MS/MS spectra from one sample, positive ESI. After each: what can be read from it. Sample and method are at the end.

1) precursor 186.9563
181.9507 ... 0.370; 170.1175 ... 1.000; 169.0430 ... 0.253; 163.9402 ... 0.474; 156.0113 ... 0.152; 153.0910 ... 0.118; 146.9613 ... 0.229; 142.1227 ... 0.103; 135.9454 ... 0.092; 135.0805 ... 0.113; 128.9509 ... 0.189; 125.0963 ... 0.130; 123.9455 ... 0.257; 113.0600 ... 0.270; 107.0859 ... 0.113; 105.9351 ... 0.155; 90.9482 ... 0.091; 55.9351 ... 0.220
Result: Reads as inorganic or metal-containing ion. Estimated probability 0.80. tR 2.7 min.

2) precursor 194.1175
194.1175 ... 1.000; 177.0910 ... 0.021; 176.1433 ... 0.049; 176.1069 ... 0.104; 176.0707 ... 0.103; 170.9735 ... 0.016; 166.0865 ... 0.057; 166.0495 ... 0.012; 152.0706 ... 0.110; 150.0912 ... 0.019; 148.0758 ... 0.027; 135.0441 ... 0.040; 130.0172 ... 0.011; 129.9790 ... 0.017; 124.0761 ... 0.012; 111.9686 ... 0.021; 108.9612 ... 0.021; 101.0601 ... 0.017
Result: Ion C11H16NO2+, likely [M+H]+ of C11H15NO2; structure open. Estimated probability 0.82. tR 2.7 min.
Annotated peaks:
- 194.1175 = precursor
- 177.0910 = C11H13O2+
- 176.1069 = C11H14NO+
- 166.0865 = C9H12NO2+
- 152.0706 = C8H10NO2+
- 150.0912 = C9H12NO+
- 148.0758 = C9H10NO+
- 135.0441 = C8H7O2+
- 124.0761 = C7H10NO+
- 101.0601 = C5H9O2+

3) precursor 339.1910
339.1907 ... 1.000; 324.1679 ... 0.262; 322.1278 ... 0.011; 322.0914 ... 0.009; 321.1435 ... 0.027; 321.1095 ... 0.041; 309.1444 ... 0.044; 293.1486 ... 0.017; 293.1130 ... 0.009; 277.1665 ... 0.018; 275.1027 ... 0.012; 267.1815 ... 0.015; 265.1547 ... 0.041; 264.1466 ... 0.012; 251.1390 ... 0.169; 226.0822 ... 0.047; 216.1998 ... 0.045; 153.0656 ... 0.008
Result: Ion formula probably C17H27N2O5+. Estimated probability 0.79. tR 2.7 min.
Annotated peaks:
- 339.1907 = precursor
- 324.1679 = C16H24N2O5+•
- 309.1444 = C15H21N2O5+
- 265.1547 = C14H21N2O3+
- 251.1390 = C13H19N2O3+

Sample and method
Source given for the study: environmental samples
Sample metadata: material: algae extract 45% in marine DOM; method: laboratory 8; extract: PPL solid-phase extraction
Study: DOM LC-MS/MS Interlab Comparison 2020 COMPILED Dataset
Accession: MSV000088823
